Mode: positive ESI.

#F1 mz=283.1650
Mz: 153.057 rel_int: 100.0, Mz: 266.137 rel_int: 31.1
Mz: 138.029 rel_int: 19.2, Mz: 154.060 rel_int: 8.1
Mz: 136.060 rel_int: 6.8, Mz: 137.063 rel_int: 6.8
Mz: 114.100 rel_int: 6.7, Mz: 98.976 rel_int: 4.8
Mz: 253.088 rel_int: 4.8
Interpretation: C14H23N2O4+; most likely C14H22N2O4 as [M+H]+. No structure assigned. This scan alone may not settle the call. Estimated probability 0.89. Elutes at 0.8 min.
Possible structures for C14H22N2O4 [M+H]+ (probability): COc1c(O)ccc(CCC(=O)NCCCCN)c1O (in silico): 0.12; something else: 0.88
Peaks: 266.137: C14H20NO4+ loss of NH3; 153.057: C8H9O3+; 136.060: C4H10NO4+

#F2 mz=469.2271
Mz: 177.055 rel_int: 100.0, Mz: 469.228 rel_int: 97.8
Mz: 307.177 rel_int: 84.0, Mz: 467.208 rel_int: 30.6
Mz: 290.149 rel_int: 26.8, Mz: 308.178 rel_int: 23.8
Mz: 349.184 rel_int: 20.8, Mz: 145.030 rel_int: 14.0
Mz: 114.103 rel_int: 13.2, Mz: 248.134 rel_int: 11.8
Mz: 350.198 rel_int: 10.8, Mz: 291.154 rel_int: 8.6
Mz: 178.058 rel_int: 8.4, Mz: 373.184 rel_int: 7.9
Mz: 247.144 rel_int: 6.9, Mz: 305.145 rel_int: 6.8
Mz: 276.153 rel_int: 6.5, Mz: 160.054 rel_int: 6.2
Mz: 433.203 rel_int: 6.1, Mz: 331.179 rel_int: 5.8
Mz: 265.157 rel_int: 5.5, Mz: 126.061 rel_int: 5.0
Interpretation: C21H33N4O8+; most likely C21H32N4O8 as [M+H]+. No structure assigned. Estimated probability 0.74. Elutes at 1.2 min.
Peaks: 469.228: precursor; 373.184: C18H29O8+ loss of C3H4N4; 350.198: C19H28NO5+; 349.184: C16H29O8+; 305.145: C11H21N4O6+; 276.153: C18H18N3+; 177.055: C10H9O3+; 145.030: C9H5O2+; 114.103: C5H12N3+

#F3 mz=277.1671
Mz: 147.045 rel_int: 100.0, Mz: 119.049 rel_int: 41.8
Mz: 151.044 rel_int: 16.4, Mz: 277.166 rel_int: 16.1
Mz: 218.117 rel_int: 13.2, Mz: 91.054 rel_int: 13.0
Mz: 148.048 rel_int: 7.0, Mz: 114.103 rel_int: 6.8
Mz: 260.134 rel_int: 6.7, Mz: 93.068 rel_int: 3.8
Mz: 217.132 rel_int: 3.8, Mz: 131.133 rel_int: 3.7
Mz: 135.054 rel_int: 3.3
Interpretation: [M+H]+ of C14H20N4O2, probably Coumaroyl agmatine, NC(N)=NCCCCNC(=O)C=Cc1ccc(O)cc1. Estimated probability 0.80. Elutes at 1.3 min.
Possible structures for C14H20N4O2 [M+H]+ (probability): Coumaroyl agmatine, NC(N)=NCCCCNC(=O)C=Cc1ccc(O)cc1: 0.80; something else: 0.20
Peaks: 277.166: precursor; 218.117: C13H16NO2+ (*CCCCNC(=O)C=Cc1ccc(O)cc1); 147.045: C9H7O2+ coumaroyl acylium; 119.049: C8H7O+ (*C=Cc1ccc(O)cc1); 114.103: C5H12N3+ (*CCCCN=C(N)N); 91.054: C7H7+ benzyl/tropylium

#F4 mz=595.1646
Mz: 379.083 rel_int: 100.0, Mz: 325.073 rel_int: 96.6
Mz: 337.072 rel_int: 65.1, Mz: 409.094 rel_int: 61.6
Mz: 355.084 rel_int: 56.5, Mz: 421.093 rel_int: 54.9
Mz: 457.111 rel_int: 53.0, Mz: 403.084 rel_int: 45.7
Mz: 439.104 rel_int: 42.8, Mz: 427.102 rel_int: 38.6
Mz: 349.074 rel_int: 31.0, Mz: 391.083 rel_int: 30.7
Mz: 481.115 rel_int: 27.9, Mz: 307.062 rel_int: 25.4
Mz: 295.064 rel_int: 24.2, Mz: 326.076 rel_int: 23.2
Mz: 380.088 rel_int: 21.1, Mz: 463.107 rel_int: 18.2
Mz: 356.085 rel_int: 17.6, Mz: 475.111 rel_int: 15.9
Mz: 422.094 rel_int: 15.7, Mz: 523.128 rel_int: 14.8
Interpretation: Ion formula C27H31O15+; adduct and structure open. Elutes at 1.8 min.

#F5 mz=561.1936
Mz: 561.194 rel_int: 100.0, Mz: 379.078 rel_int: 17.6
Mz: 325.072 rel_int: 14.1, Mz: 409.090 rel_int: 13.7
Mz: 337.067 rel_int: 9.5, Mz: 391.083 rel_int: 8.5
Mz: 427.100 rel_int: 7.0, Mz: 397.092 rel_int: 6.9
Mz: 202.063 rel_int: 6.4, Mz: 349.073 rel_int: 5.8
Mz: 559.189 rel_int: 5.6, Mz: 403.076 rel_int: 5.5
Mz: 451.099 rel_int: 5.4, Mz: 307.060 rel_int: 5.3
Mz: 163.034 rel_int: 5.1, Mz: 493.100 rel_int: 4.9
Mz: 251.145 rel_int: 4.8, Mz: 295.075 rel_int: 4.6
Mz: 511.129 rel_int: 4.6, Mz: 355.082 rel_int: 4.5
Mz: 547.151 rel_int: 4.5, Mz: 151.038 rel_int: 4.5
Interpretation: Tentative composition C26H34NaO12+. This spectrum alone may not be enough to confirm it. Estimated probability 0.52. Elutes at 2.0 min.
Peaks: 427.100: C20H20NaO9+; 397.092: C19H18NaO8+; 391.083: C13H20NaO12+; 355.082: C17H16NaO7+; 349.073: C11H18NaO11+; 337.067: C17H14NaO6+; 325.072: C16H14NaO6+

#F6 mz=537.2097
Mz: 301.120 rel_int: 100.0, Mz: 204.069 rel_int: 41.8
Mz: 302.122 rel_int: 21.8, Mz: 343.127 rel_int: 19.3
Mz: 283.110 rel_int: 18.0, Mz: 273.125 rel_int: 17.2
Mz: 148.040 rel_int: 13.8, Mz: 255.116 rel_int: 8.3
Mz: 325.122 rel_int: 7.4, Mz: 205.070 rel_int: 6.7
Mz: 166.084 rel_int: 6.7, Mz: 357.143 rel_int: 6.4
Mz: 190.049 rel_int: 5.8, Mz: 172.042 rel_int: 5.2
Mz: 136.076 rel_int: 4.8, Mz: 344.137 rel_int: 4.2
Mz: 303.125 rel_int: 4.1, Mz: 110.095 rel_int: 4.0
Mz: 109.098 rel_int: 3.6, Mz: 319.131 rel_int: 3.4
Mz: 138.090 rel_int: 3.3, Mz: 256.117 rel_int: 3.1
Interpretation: Tentative composition C25H33N2O11+. Estimated probability 0.70. Elutes at 2.1 min.
Peaks: 344.137: C15H22NO8+; 301.120: C16H17N2O4+; 273.125: C15H17N2O3+; 172.042: C10H6NO2+; 148.040: C8H6NO2+; 136.076: C8H10NO+

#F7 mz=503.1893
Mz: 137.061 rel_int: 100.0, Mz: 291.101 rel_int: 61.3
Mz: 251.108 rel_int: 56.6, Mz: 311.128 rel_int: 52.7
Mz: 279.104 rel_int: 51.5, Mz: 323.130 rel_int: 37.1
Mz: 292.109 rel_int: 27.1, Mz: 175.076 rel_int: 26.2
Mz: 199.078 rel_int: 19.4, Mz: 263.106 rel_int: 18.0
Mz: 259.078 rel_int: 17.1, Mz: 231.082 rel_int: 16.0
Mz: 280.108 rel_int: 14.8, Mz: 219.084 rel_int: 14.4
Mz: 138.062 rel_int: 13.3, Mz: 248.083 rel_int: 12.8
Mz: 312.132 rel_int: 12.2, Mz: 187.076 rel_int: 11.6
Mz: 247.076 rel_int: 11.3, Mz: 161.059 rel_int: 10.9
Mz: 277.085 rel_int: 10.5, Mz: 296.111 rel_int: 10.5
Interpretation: Tentatively Dehydrodiconiferyl alcohol 4-O-beta-D-glucopyranoside, COc1cc(C2Oc3c(OC)cc(C=CCO)cc3C2CO)ccc1OC1OC(CO)C(O)C(O)C1O or a related isomer (C26H32O11, [M+H-H2O]+). Estimated probability 0.63. Elutes at 2.4 min.
Possible structures for C26H32O11 [M+H-H2O]+ (probability): Dehydrodiconiferyl alcohol 4-O-beta-D-glucopyranoside, COc1cc(C2Oc3c(OC)cc(C=CCO)cc3C2CO)ccc1OC1OC(CO)C(O)C(O)C1O: 0.63; COc1cc(C2Oc3c(OC)cc(C=CCOC4OC(CO)C(O)C(O)C4O)cc3C2CO)ccc1O: 0.04; something else: 0.33
Peaks: 323.130: C20H19O4+; 311.128: C19H19O4+; 291.101: C19H15O3+; 279.104: C18H15O3+; 277.085: C18H13O3+; 263.106: C18H15O2+; 259.078: C18H11O2+; 251.108: C17H15O2+; 247.076: C17H11O2+; 231.082: C17H11O+; 199.078: C13H11O2+; 187.076: C12H11O2+; 175.076: C11H11O2+; 161.059: C10H9O2+; 137.061: C8H9O2+

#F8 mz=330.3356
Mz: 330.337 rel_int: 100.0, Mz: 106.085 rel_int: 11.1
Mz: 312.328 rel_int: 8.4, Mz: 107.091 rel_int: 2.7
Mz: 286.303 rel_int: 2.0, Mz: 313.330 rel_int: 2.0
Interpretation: Ion formula C20H44NO2+; adduct and structure open. Elutes at 5.2 min.

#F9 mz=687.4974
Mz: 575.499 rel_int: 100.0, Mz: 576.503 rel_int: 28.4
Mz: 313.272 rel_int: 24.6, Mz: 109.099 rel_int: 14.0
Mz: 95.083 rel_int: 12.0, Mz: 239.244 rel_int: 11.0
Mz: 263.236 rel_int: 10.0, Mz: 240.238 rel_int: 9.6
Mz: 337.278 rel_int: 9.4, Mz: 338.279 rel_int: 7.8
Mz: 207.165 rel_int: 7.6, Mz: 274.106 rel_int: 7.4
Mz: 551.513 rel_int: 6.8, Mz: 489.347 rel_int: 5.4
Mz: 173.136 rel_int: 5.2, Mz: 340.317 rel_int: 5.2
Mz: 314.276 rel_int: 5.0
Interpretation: Tentatively CCCCCC=CCC=CCCCCCCCC(=O)OC(COC(=O)CCCCCCCCCCCCCCC)COP(=O)(O)OC or a related isomer (C38H71O8P, [M+H]+). Estimated probability 0.58. Elutes at 6.1 min.
Possible structures for C38H71O8P [M+H]+ (probability): CCCCCC=CCC=CCCCCCCCC(=O)OC(COC(=O)CCCCCCCCCCCCCCC)COP(=O)(O)OC: 0.58; CCCCCC=CCC=CCCCCCCCC(=O)OCC(COP(=O)(O)OC)OC(=O)CCCCCCCCCCCCCCC (in silico): 0.04; something else: 0.38
Peaks: 337.278: C21H37O3+; 313.272: C19H37O3+; 263.236: C18H31O+

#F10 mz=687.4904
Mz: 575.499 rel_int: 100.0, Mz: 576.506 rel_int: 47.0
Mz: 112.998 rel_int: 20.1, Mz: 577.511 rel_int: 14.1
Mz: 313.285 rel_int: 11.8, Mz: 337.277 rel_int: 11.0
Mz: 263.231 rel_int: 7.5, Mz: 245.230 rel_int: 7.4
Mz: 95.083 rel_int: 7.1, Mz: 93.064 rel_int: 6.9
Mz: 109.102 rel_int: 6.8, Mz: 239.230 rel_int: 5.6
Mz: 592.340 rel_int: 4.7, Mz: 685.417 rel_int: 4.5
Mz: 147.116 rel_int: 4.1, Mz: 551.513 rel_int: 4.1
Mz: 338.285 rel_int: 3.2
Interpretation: Tentatively CCCCCC=CCC=CCCCCCCCC(=O)OC(COC(=O)CCCCCCCCCCCCCCC)COP(=O)(O)OC or a related isomer (C38H71O8P, [M+H]+). Likely class: Glycerophospholipids. Estimated probability 0.59. Elutes at 6.5 min.
Possible structures for C38H71O8P [M+H]+ (probability): CCCCCC=CCC=CCCCCCCCC(=O)OC(COC(=O)CCCCCCCCCCCCCCC)COP(=O)(O)OC: 0.59; CCCCCC=CCC=CCCCCCCCC(=O)OCC(COP(=O)(O)OC)OC(=O)CCCCCCCCCCCCCCC (in silico): 0.04; something else: 0.37
Peaks: 337.277: C21H37O3+; 245.230: C18H29+; 147.116: C11H15+; 109.102: C8H13+

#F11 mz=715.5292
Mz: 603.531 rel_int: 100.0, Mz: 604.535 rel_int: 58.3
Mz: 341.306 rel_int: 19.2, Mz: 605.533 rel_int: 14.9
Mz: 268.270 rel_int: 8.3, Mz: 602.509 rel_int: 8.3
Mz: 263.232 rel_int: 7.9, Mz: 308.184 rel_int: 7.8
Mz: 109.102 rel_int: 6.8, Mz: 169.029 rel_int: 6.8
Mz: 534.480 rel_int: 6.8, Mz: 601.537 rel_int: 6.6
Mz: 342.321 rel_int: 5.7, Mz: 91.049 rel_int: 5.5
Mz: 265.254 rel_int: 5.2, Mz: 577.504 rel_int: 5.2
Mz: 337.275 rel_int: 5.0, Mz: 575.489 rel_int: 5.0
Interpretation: Tentatively CCCCCC=CCC=CCCCCCCCC(=O)OC(COC(=O)CCCCCCCCCCCCCCCCC)COP(=O)(O)OC or a related isomer (C40H75O8P, [M+H]+). Estimated probability 0.50. Elutes at 7.1 min.
Possible structures for C40H75O8P [M+H]+ (probability): CCCCCC=CCC=CCCCCCCCC(=O)OC(COC(=O)CCCCCCCCCCCCCCCCC)COP(=O)(O)OC: 0.50; CCCCCCCC=CCCCCCCCC(=O)OCC(COP(=O)(O)OC)OC(=O)CCCCCCCC=CCCCCCCCCC: 0.03; something else: 0.47
Peaks: 341.306: C21H41O3+; 337.275: C21H37O3+; 265.254: C18H33O+; 109.102: C8H13+

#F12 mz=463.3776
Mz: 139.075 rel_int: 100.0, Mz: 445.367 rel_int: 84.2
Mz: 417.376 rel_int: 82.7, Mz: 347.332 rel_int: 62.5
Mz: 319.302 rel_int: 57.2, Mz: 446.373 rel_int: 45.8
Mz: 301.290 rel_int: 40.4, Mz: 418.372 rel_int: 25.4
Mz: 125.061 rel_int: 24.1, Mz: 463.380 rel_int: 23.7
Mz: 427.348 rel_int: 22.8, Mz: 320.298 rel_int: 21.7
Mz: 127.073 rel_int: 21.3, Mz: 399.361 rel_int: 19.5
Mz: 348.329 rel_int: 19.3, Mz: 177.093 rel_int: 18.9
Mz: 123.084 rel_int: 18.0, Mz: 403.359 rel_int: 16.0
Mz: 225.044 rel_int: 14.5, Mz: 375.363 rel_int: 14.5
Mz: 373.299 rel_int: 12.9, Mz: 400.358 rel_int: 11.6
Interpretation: Tentative composition C29H51O4+. Estimated probability 0.63. Elutes at 8.1 min.
Peaks: 463.380: precursor; 445.367: C29H49O3+ loss of H2O; 417.376: C28H49O2+ loss of CH2O2; 403.359: C27H47O2+ loss of C2H4O2; 399.361: C28H47O+ loss of CH2O2 + H2O; 375.363: C26H47O+ loss of C3H4O3; 347.332: C24H43O+; 319.302: C22H39O+; 301.290: C22H37+; 177.093: C11H13O2+; 139.075: C8H11O2+; 125.061: C7H9O2+

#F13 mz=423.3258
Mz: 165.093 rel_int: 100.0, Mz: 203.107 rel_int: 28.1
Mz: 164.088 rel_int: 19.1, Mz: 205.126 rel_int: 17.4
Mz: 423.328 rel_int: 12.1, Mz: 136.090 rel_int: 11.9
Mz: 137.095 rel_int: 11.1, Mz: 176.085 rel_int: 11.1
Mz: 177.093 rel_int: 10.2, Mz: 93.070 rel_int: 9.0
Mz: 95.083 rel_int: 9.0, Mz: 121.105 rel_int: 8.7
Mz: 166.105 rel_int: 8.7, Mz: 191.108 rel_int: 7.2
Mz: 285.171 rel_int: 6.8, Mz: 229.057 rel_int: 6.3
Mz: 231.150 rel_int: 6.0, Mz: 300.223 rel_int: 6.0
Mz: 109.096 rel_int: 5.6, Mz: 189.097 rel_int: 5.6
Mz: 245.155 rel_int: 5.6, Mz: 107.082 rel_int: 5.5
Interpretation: Tentative composition C29H43O2+. Estimated probability 0.69. Elutes at 8.2 min.
Possible structures (probability): Vatiquinone, CC(C)=CCCC(C)=CCCC(C)=CCCC(C)(O)CCC1=C(C)C(=O)C(C)=C(C)C1=O as [M+H-H2O]+: 0.07; CC(C=CC1C(C)CCCC1(C)C)=CC=CC1(C)CCc2c(C)c(O)c(C)c(C)c2O1 as [M+H]+: 0.06; CC(C)=CCCC(C)=CCCC(C)=CC=CC1(C)CCc2c(C)c(O)c(C)c(C)c2O1 as [M+H]+ (in silico): 0.04; something else: 0.83
Peaks: 423.328: precursor; 245.155: C16H21O2+; 205.126: C13H17O2+; 203.107: C13H15O2+; 191.108: C12H15O2+; 177.093: C11H13O2+; 165.093: C10H13O2+; 137.095: C9H13O+; 93.070: C7H9+

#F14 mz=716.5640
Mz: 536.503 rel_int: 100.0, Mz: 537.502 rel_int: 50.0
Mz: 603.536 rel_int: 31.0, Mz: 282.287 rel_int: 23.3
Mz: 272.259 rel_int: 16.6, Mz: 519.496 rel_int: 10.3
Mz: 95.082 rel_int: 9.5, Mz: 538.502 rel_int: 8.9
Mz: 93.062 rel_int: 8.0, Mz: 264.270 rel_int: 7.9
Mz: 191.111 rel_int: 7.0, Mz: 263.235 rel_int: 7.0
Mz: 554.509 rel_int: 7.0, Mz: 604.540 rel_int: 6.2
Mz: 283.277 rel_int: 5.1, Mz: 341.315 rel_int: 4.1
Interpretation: Tentative composition C40H78NO9+. Estimated probability 0.82. Elutes at 8.3 min.
Peaks: 603.536: C39H71O4+; 538.502: C37H64NO+; 537.502: C38H65O+; 536.503: C34H66NO3+; 519.496: C38H63+; 272.259: C16H34NO2+; 264.270: C18H34N+

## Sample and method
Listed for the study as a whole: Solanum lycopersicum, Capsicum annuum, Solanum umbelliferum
Instrument: micrOTOF-Q II
Preparation in this study: Tissue extracted in 2:2:1 ethyl acetate:methanol:water with bead beating, dried, resuspended in 9:1 methanol:water; Agilent 1290 UHPLC, C18 Kinetex column, Bruker QTOF ESI positive, DDA.
Run details: extract: ethyl acetate:methanol:water 2:2:1; material: stem
Dataset: 3D Nightshades MTQ
Repository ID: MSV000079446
